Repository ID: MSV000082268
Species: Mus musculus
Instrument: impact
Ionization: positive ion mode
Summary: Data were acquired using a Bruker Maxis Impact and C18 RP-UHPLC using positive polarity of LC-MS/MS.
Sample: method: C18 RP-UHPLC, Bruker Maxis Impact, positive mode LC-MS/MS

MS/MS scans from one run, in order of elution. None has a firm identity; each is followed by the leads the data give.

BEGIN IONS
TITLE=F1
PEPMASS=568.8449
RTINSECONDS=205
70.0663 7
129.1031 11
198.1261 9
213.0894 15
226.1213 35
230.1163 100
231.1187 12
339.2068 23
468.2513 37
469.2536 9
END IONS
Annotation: Small ions: 70.0663 C4H8N+.

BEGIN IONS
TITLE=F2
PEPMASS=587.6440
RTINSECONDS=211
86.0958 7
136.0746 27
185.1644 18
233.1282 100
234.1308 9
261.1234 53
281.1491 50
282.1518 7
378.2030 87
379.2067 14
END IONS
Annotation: Small ions: 86.0958 C5H12N+.

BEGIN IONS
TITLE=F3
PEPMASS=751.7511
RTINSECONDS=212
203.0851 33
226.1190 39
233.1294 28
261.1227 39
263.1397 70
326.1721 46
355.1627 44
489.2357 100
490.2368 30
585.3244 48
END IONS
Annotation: Not annotated.

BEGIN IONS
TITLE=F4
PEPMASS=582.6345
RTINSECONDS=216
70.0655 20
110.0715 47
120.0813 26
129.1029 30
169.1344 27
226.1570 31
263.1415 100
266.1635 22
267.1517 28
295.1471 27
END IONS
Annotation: Small ions: 70.0655 C4H8N+. Possible markers: 70.0655 (proline immonium).

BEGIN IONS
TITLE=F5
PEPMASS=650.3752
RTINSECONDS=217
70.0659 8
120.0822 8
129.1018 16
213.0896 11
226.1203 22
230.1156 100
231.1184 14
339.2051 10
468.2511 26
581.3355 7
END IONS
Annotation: Small ions: 70.0659 C4H8N+.

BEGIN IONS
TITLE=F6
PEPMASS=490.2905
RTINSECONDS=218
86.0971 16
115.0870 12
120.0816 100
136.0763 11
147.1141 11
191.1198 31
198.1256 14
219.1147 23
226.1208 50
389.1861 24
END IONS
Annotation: Small ions: 115.0870 C5H11N2O+, 86.0971 C5H12N+. Possible markers: 86.0971 (leucine or isoleucine immonium).

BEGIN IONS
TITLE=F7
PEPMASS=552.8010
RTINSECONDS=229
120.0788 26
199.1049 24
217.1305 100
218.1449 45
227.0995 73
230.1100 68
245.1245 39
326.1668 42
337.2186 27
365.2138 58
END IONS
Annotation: Unassigned.

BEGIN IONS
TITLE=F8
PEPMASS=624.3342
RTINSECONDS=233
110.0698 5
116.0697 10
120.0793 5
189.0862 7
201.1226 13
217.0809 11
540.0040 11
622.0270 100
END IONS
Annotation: Tentative composition C32H50NO11+. The call may need more than this one scan. Much of the strong signal is not assigned to this ion.

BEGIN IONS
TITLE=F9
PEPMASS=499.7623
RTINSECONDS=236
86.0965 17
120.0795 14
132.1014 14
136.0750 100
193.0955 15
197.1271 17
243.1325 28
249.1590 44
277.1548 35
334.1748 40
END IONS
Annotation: Small ions: 86.0965 C5H12N+. Possible markers: 86.0965 (leucine or isoleucine immonium).

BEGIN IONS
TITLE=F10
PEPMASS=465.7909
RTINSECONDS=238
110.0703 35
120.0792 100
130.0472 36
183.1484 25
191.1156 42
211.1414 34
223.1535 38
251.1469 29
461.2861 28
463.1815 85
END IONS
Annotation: No confident match or formula.

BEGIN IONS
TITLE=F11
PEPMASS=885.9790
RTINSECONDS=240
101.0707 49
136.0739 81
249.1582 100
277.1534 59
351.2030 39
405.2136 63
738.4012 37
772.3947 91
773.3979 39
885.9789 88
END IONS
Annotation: Small ions: 101.0707 C4H9N2O+.

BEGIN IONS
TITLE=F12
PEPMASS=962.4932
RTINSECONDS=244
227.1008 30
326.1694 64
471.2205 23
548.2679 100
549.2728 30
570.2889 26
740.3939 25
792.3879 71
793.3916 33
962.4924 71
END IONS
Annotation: Likely formula C48H67N9O12 ([M+H]+, ion C48H68N9O12+). Likely class: Carboxylic acids and derivatives.
Chance of each structure for C48H67N9O12 [M+H]+: CC(NC(=O)C(N)C(C)C)C(=O)N1CCCC1C(=O)NC(Cc1ccccc1)C(=O)N1CCCC1C(=O)NC(CCC(=O)O)C(=O)NC(C(=O)NC(Cc1ccccc1)C(=O)NCC(=O)O)C(C)C (in silico), p=14%; something else, p=86%

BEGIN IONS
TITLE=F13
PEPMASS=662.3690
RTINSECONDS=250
86.0947 13 C5H12N+
120.0798 21
245.1125 100
246.1139 14
298.1754 23
342.1793 19
397.2426 28
455.2603 16
496.3109 31
583.3190 20
END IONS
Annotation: Tentative composition C31H53N5NaO9+. Another ion of the same compound would help confirm this.

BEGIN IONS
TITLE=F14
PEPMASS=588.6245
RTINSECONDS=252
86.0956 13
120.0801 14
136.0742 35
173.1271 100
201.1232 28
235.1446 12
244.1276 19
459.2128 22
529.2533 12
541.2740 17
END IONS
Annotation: Small ions: 86.0956 C5H12N+.

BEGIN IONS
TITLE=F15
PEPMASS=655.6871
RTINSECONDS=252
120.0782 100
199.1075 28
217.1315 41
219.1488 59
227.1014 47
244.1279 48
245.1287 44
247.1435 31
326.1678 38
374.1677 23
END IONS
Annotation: Not annotated.
